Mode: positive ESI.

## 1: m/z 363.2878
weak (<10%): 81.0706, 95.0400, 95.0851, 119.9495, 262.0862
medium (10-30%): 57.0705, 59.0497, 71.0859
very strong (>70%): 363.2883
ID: By mass alone: 95.0851 C7H11+, 71.0859 C5H11+. Observed at 7.1 min.

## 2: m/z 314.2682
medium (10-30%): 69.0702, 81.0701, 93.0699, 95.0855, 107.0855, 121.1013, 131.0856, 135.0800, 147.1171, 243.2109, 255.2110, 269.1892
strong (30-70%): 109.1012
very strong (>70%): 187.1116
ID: Ion formula C18H36NO3+; adduct and structure open. (p = 1.00). Observed at 7.1 min.
Annotated peaks: 69.0702 C5H9+; 81.0701 C6H9+; 93.0699 C7H9+; 95.0855 C7H11+; 107.0855 C8H11+; 109.1012 C8H13+; 121.1013 C9H13+; 131.0856 C10H11+; 135.0800 C9H11O+; 147.1171 C11H15+; 243.2109 C18H27+

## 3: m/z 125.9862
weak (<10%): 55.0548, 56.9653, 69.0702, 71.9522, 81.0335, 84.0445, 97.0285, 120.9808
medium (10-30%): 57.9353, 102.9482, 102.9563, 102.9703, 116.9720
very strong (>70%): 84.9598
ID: Reads as inorganic or metal-containing ion. (p = 0.80). Observed at 7.1 min.

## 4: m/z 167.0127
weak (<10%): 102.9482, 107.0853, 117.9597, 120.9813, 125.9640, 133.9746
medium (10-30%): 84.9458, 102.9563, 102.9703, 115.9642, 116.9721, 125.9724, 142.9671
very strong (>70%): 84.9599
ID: Reads as inorganic or metal-containing ion. (p = 0.80). Observed at 7.2 min.

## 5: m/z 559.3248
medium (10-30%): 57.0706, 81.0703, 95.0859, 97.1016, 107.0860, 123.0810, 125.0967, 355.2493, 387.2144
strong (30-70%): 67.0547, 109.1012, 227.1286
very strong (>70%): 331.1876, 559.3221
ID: Tentative composition C30H48NaO8+. Another ion of the same compound would help confirm this. (p = 0.68). Observed at 7.2 min.
Annotated peaks: 57.0706 C4H9+; 67.0547 C5H7+; 81.0703 C6H9+; 95.0859 C7H11+; 97.1016 C7H13+; 107.0860 C8H11+; 109.1012 C8H13+; 123.0810 C8H11O+; 125.0967 C8H13O+; 227.1286 C12H19O4+; 331.1876 C18H28NaO4+; 387.2144 C21H32NaO5+; 559.3221 C30H48NaO8+ precursor

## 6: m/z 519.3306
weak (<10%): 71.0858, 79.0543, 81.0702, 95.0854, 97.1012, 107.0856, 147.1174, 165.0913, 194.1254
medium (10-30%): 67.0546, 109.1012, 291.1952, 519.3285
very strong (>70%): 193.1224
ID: Tentative composition C30H47O7+. Another ion of the same compound would help confirm this. (p = 0.70). Observed at 7.2 min.
Annotated peaks: 67.0546 C5H7+; 71.0858 C5H11+; 109.1012 C8H13+; 165.0913 C10H13O2+; 193.1224 C12H17O2+; 291.1952 C18H27O3+; 519.3285 C30H47O7+ precursor

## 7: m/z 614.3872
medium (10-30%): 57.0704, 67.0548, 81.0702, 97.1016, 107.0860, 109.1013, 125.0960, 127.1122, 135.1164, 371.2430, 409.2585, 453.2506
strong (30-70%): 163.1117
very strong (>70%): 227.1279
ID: By mass alone: 163.1117 C11H15O+, 135.1164 C10H15+, 127.1122 C8H15O+, 125.0960 C8H13O+, 109.1013 C8H13+, 107.0860 C8H11+, 97.1016 C7H13+, 81.0702 C6H9+, 57.0704 C4H9+. Observed at 7.2 min.

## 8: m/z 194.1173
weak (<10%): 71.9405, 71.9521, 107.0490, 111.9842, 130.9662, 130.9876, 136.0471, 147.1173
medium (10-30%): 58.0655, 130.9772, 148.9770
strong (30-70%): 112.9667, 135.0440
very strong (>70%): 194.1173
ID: C11H16NO2+; most likely C11H16NO2 as [M]+. No structure assigned. (p = 0.73). Observed at 7.3 min.
Ranked candidates for C11H16NO2 [M]+: 0.53 (4-carboxyphenyl)methyl-trimethylazanium, C[N+](C)(C)Cc1ccc(C(=O)O)cc1; 0.47 not listed
Annotated peaks: 58.0655 C3H8N+; 107.0490 C7H7O+; 135.0440 C8H7O2+; 194.1173 C11H16NO2+ precursor

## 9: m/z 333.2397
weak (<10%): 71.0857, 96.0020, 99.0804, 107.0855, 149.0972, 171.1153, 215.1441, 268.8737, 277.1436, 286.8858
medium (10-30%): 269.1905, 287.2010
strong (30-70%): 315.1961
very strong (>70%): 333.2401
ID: Tentative composition C19H34NaO3+. Another ion of the same compound would help confirm this. Observed at 7.3 min.

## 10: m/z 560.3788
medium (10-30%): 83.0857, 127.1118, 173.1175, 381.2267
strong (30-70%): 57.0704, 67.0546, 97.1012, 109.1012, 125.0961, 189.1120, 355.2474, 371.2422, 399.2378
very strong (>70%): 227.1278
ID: Tentative composition C29H54NO9+. Observed at 7.3 min.
Annotated peaks: 57.0704 C4H9+; 67.0546 C5H7+; 83.0857 C6H11+; 97.1012 C7H13+; 109.1012 C8H13+; 125.0961 C8H13O+; 127.1118 C8H15O+; 173.1175 C9H17O3+; 189.1120 C9H17O4+; 227.1278 C12H19O4+; 355.2474 C20H35O5+; 371.2422 C20H35O6+; 399.2378 C21H35O7+

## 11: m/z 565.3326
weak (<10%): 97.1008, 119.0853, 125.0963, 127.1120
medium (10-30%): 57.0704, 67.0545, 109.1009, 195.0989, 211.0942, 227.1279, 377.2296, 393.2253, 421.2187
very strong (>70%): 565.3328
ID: Tentative composition C29H50NaO9+. Observed at 7.3 min.
Annotated peaks: 57.0704 C4H9+; 67.0545 C5H7+; 97.1008 C7H13+; 109.1009 C8H13+; 119.0853 C9H11+; 125.0963 C8H13O+; 127.1120 C8H15O+; 195.0989 C9H16NaO3+; 211.0942 C9H16NaO4+; 227.1279 C12H19O4+; 377.2296 C20H34NaO5+; 393.2253 C20H34NaO6+; 421.2187 C21H34NaO7+; 565.3328 C29H50NaO9+ precursor

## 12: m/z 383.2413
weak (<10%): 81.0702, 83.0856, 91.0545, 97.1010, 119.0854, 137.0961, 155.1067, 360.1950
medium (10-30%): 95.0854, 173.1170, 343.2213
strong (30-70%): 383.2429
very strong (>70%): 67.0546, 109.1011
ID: Candidate ion formulas, none certain: C21H35O6+, score 0.39. By mass alone: 173.1170 C9H17O3+, 155.1067 C9H15O2+, 137.0961 C9H13O+, 119.0854 C9H11+, 109.1011 C8H13+, 95.0854 C7H11+, 83.0856 C6H11+, 81.0702 C6H9+, 67.0546 C5H7+. Observed at 7.3 min.

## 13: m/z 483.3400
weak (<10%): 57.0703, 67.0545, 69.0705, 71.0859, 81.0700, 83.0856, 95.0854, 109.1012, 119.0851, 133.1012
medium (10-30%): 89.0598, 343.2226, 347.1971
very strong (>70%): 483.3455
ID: By mass alone: 133.1012 C10H13+, 119.0851 C9H11+, 109.1012 C8H13+, 95.0854 C7H11+, 89.0598 C4H9O2+, 83.0856 C6H11+, 81.0700 C6H9+, 71.0859 C5H11+, 67.0545 C5H7+, 57.0703 C4H9+. Observed at 7.3 min.

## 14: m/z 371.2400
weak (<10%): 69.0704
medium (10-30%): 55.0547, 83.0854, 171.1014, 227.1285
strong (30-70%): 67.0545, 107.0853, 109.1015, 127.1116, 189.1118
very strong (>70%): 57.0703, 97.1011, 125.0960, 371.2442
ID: Tentative composition C20H35O6+. (p = 0.88). Observed at 7.3 min.
Annotated peaks: 55.0547 C4H7+; 57.0703 C4H9+; 67.0545 C5H7+; 69.0704 C5H9+; 83.0854 C6H11+; 97.1011 C7H13+; 107.0853 C8H11+; 109.1015 C8H13+; 125.0960 C8H13O+; 127.1116 C8H15O+; 171.1014 C9H15O3+; 189.1118 C9H17O4+; 227.1285 C12H19O4+; 371.2442 C20H35O6+ precursor

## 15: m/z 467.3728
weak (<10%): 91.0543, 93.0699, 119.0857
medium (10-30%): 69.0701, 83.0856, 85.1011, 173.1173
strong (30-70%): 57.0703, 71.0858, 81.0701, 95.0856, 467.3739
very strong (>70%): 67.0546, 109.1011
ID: Tentative composition C28H51O5+. (p = 0.81). Observed at 7.3 min.
Annotated peaks: 57.0703 C4H9+; 67.0546 C5H7+; 69.0701 C5H9+; 71.0858 C5H11+; 81.0701 C6H9+; 83.0856 C6H11+; 85.1011 C6H13+; 91.0543 C7H7+; 93.0699 C7H9+; 95.0856 C7H11+; 109.1011 C8H13+; 119.0857 C9H11+; 173.1173 C9H17O3+; 467.3739 C28H51O5+ precursor

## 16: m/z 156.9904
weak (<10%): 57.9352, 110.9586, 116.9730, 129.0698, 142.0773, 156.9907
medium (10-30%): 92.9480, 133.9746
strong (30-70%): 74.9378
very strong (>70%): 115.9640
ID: Reads as inorganic or metal-containing ion. (p = 0.80). Observed at 7.3 min.

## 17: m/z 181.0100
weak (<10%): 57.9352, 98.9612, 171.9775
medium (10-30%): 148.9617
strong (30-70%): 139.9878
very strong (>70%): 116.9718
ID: Reads as inorganic or metal-containing ion. (p = 0.80). Observed at 7.3 min.

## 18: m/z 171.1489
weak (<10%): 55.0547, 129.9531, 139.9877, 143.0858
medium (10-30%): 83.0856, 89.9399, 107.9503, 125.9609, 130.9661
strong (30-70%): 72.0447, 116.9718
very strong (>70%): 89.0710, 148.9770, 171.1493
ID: [M+H]+ of C9H18N2O; a weak lead is 3-Cyclohexyl-1,1-dimethylurea, CN(C)C(=O)NC1CCCCC1 or something close to it. Observed at 7.3 min.

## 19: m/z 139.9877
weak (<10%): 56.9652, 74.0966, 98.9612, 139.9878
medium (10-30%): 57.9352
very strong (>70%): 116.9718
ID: Reads as inorganic or metal-containing ion. (p = 0.80). Observed at 7.4 min.

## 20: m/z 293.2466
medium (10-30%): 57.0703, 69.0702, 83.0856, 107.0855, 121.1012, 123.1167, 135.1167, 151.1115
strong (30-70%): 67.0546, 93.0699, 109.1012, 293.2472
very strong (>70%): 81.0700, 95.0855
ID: Tentatively the lipid FA 18:3 methyl ester (C19H32O2, [M+H]+). (p = 0.58). Observed at 7.4 min.
Annotated peaks: 57.0703 C4H9+; 67.0546 C5H7+; 69.0702 C5H9+; 81.0700 C6H9+; 83.0856 C6H11+; 93.0699 C7H9+; 95.0855 C7H11+; 107.0855 C8H11+; 109.1012 C8H13+; 121.1012 C9H13+; 123.1167 C9H15+; 135.1167 C10H15+; 151.1115 C10H15O+; 293.2472 C19H33O2+ precursor

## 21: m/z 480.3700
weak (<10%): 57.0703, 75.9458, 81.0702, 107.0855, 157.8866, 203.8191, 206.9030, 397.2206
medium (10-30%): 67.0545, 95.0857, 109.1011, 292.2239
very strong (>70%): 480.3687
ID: Candidate ion formulas, none certain: C25H54NO5S+, score 0.13. By mass alone: 109.1011 C8H13+, 107.0855 C8H11+, 95.0857 C7H11+, 81.0702 C6H9+, 67.0545 C5H7+, 57.0703 C4H9+. Observed at 7.4 min.

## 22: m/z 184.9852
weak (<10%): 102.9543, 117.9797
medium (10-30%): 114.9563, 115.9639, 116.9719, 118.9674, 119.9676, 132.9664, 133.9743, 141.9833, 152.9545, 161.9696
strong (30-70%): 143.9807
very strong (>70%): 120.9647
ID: Reads as inorganic or metal-containing ion. (p = 0.80). Observed at 7.4 min.

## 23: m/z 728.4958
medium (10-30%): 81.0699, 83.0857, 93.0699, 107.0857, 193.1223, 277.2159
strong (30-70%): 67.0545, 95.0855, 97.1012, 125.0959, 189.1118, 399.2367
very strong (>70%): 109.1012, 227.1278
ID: C39H70NO11+; most likely C39H66O11 as [M+NH4]+. No structure assigned. (p = 0.86). Observed at 7.4 min.
Annotated peaks: 67.0545 C5H7+; 81.0699 C6H9+; 83.0857 C6H11+; 93.0699 C7H9+; 95.0855 C7H11+; 97.1012 C7H13+; 107.0857 C8H11+; 109.1012 C8H13+; 125.0959 C8H13O+; 189.1118 C9H17O4+; 193.1223 C12H17O2+; 227.1278 C12H19O4+; 277.2159 C18H29O2+; 399.2367 C21H35O7+

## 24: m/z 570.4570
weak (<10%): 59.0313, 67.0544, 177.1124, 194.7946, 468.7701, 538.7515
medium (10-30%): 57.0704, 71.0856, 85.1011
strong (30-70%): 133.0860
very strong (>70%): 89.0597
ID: [M+NH4]+ of C29H60O9; a weak lead is CCCCCCCCCCCCCOCCOCCOCCOCCOCCOCCOCCOCCO or something close to it. Likely class: Organooxygen compounds. (p = 0.54). Observed at 7.5 min.
Ranked candidates for C29H60O9 [M+NH4]+: 0.54 CCCCCCCCCCCCCOCCOCCOCCOCCOCCOCCOCCOCCO; 0.05 CC(C)CCCCCCCCCCOCCOCCOCCOCCOCCOCCOCCOCCO; 0.04 CCCCCCCCCCCC(C)OCCOCCOCCOCCOCCOCCOCCOCCO; 0.37 not listed
Annotated peaks: 57.0704 C4H9+; 67.0544 C5H7+; 71.0856 C5H11+; 85.1011 C6H13+; 89.0597 C4H9O2+; 133.0860 C6H13O3+; 177.1124 C8H17O4+

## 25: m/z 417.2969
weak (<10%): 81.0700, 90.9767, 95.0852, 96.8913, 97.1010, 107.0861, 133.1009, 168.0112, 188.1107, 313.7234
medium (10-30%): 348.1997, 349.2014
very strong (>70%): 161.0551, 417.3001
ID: By mass alone: 133.1009 C10H13+, 97.1010 C7H13+, 95.0852 C7H11+, 81.0700 C6H9+. Observed at 7.5 min.

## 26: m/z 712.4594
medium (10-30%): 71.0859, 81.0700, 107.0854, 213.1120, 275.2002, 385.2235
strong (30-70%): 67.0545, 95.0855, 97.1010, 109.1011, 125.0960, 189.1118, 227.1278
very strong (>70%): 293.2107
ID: Candidate ion formulas, none certain: C38H66NO11+, score 0.20. By mass alone: 125.0960 C8H13O+, 109.1011 C8H13+, 107.0854 C8H11+, 97.1010 C7H13+, 95.0855 C7H11+, 81.0700 C6H9+, 71.0859 C5H11+, 67.0545 C5H7+. Observed at 7.5 min.

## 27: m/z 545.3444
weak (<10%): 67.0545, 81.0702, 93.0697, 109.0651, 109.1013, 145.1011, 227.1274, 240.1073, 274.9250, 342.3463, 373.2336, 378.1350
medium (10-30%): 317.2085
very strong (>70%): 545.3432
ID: Tentative composition C30H50NaO7+. (p = 0.65). Observed at 7.5 min.
Annotated peaks: 67.0545 C5H7+; 81.0702 C6H9+; 93.0697 C7H9+; 109.0651 C7H9O+; 109.1013 C8H13+; 145.1011 C11H13+; 227.1274 C12H19O4+; 317.2085 C18H30NaO3+; 373.2336 C21H34NaO4+; 545.3432 C30H50NaO7+ precursor

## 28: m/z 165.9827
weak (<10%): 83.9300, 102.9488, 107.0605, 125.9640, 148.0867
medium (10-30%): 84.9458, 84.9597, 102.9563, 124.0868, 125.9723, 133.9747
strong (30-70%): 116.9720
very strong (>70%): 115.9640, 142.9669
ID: Reads as inorganic or metal-containing ion. (p = 0.80). Observed at 7.7 min.

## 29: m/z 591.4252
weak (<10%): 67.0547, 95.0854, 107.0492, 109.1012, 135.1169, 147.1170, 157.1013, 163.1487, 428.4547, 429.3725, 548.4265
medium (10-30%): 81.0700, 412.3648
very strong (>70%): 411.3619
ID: [M+H]+ of C35H58O7; a weak lead is CCC(CCC(C)C1CCC2C3C(=O)C=C4CC(OC5OC(CO)C(O)C(O)C5O)CCC4(C)C3CCC12C)C(C)C or something close to it. Likely class: Steroids and steroid derivatives. (p = 0.66). Observed at 7.7 min.
Ranked candidates for C35H58O7 [M+H]+: 0.66 CCC(CCC(C)C1CCC2C3C(=O)C=C4CC(OC5OC(CO)C(O)C(O)C5O)CCC4(C)C3CCC12C)C(C)C; 0.34 not listed
Annotated peaks: 81.0700 C6H9+; 157.1013 C12H13+; 411.3619 C29H47O+; 429.3725 C29H49O2+

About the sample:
Acquired on: Q Exactive
Preparation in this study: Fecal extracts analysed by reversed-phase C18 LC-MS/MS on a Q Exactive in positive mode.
Sample: run type: medium control
Project: ONR Primary - Rat - fecal
